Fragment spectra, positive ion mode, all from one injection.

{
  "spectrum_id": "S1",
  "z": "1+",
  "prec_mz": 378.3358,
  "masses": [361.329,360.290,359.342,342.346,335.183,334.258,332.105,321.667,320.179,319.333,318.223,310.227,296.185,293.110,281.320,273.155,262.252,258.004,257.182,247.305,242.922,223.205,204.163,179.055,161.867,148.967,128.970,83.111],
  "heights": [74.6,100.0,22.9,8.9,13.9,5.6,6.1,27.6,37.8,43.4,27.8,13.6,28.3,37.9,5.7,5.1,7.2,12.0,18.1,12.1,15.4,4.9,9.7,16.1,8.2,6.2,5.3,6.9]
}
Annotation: Ion formula probably C22H45NNaO2+. Another ion of the same compound would help confirm this. Much of the strong signal is not assigned to this ion. Eluted at 2029 s.

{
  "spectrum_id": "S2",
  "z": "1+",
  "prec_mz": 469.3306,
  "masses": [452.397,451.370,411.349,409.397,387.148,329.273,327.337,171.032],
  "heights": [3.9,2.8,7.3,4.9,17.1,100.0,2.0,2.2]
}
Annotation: Ion formula probably C28H46NaO4+. A better scan would help confirm this. Much of the strong signal is not assigned to this ion. Eluted at 2016 s.

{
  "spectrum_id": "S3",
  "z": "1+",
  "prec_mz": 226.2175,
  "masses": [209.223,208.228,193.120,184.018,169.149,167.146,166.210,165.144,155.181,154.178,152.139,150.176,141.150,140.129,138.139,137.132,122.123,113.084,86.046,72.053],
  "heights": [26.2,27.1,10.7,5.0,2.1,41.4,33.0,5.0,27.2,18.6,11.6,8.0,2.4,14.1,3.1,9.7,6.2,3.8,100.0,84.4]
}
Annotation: Ion formula probably C14H28NO+. A better scan would help confirm this. Much of the strong signal is not assigned to this ion. Eluted at 2017 s.

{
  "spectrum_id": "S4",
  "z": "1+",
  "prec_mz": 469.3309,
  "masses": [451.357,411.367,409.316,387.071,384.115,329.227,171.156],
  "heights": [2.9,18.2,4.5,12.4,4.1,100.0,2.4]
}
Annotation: Ion formula probably C28H46NaO4+. A better scan would help confirm this. Eluted at 2036 s.

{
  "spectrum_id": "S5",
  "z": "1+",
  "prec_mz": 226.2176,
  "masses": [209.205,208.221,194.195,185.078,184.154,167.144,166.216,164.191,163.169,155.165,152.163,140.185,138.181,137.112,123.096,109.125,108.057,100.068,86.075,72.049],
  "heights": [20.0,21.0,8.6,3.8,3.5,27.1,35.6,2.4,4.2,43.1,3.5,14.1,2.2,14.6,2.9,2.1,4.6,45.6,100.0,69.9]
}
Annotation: Neutral losses: C3H9N to 167.144. Ion formula probably C14H28NO+. A better scan would help confirm this. Much of the strong signal is not assigned to this ion. Eluted at 2027 s.

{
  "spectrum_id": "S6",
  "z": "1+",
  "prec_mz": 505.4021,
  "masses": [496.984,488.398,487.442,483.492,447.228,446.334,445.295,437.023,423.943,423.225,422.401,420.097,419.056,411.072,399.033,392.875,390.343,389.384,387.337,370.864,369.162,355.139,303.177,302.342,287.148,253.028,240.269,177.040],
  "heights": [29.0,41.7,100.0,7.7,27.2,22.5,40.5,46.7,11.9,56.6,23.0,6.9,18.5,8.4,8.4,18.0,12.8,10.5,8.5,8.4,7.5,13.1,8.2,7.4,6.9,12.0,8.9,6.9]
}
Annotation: Ion formula probably C30H53N2O4+. A better scan would help confirm this. Much of the strong signal is not assigned to this ion. Eluted at 2035 s.

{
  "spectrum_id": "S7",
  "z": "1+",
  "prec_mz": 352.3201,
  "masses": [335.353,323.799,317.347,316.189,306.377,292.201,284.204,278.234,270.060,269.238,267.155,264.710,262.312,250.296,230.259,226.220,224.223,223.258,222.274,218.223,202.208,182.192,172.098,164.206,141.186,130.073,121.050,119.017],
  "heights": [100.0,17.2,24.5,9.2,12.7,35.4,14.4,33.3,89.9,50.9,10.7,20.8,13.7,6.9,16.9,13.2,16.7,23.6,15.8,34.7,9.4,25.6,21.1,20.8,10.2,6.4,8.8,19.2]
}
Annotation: The ion is C20H43NNaO2+. Another ion of the same compound would help confirm this. Much of the strong signal is not assigned to this ion. Eluted at 2020 s.

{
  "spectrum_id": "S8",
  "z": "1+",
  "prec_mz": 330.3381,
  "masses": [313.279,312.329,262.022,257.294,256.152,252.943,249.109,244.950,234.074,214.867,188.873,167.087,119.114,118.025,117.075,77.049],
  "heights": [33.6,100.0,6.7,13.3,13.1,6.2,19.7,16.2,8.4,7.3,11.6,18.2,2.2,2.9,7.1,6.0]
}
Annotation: Ion formula probably C20H44NO2+. Eluted at 2039 s.

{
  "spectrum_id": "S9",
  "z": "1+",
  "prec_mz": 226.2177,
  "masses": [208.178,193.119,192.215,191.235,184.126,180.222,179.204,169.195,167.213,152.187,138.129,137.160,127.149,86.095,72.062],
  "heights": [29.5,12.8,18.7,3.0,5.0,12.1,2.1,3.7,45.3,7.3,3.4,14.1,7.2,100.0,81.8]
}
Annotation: Ion formula probably C14H28NO+. A better scan would help confirm this. Much of the strong signal is not assigned to this ion. Eluted at 2036 s.

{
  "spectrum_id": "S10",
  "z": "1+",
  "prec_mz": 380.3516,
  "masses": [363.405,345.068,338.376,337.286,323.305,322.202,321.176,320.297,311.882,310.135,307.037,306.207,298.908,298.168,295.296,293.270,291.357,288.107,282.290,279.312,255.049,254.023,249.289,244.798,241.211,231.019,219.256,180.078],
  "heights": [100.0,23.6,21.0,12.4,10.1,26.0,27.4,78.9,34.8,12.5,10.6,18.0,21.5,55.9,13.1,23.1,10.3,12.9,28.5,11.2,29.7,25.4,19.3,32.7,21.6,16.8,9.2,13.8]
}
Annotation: Ion formula probably C22H47NNaO2+. Another ion of the same compound would help confirm this. Much of the strong signal is not assigned to this ion. Eluted at 2037 s.

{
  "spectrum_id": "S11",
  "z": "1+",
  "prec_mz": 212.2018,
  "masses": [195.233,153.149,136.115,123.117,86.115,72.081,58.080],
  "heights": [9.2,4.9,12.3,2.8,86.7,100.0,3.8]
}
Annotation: Ion formula probably C13H26NO+. Estimated probability 0.86. Eluted at 2024 s.

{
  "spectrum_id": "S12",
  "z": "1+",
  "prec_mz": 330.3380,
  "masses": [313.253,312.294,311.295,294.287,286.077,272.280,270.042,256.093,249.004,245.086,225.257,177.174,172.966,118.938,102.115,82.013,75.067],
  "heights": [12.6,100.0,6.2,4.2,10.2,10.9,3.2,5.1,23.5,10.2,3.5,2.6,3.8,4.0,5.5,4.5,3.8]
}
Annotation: Ion formula probably C20H44NO2+. Much of the strong signal is not assigned to this ion. Eluted at 2019 s.

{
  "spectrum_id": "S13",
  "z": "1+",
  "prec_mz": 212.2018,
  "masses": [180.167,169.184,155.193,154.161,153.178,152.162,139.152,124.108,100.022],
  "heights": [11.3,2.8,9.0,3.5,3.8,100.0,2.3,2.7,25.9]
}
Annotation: Ion formula probably C13H26NO+. Much of the strong signal is not assigned to this ion. Eluted at 2033 s.

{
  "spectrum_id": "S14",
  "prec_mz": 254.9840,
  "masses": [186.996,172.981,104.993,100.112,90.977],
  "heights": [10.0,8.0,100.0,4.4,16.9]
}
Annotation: Probably not a sample metabolite as such: salt cluster ion, C5H7O6Na4+. Estimated probability 0.97. Eluted at 2032 s.

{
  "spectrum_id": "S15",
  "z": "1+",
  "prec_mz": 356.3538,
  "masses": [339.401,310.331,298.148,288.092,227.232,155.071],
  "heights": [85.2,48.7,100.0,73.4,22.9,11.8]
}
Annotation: The ion is C22H46NO2+. Much of the strong signal is not assigned to this ion. Eluted at 2029 s.

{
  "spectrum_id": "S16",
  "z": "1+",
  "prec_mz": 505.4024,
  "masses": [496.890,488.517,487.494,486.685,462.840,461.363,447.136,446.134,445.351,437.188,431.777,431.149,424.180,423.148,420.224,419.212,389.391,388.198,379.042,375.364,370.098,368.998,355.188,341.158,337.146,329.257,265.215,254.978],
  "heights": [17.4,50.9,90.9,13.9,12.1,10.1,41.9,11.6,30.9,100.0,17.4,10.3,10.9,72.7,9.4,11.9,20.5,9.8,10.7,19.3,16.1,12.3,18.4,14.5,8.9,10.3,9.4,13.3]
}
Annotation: Ion formula probably C30H53N2O4+. A better scan would help confirm this. Much of the strong signal is not assigned to this ion. Eluted at 2015 s.

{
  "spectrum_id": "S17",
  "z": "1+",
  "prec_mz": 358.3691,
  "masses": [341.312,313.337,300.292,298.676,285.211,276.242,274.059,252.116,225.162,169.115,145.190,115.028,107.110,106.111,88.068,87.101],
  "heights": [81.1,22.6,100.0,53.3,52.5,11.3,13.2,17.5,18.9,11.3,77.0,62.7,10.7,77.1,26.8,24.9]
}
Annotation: The ion is C22H48NO2+. Much of the strong signal is not assigned to this ion. Eluted at 2021 s.

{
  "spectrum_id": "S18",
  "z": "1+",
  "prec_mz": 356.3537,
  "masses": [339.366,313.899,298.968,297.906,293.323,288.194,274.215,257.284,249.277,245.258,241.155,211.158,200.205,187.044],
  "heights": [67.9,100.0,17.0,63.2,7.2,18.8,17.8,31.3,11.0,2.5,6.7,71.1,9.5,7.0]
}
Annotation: The ion is C22H46NO2+. Much of the strong signal is not assigned to this ion. Eluted at 2019 s.

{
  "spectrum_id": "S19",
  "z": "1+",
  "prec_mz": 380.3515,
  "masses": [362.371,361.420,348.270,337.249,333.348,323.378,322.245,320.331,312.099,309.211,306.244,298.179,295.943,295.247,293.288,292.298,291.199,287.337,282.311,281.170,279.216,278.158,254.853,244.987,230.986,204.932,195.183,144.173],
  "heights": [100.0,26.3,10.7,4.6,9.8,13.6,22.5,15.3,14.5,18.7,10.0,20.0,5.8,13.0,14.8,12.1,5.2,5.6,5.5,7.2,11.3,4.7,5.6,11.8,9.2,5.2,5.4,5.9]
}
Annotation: Neutral losses: C2H4O2 to 320.331. Ion formula probably C22H47NNaO2+. Another ion of the same compound would help confirm this. Much of the strong signal is not assigned to this ion. Eluted at 2027 s.

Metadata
Organism: Homo sapiens
MS platform: LTQ Orbitrap Velos
Treatment: viral protein orf8 plasmid
Time: 48 h
Material: cells
Strain: HEK293T
Dataset: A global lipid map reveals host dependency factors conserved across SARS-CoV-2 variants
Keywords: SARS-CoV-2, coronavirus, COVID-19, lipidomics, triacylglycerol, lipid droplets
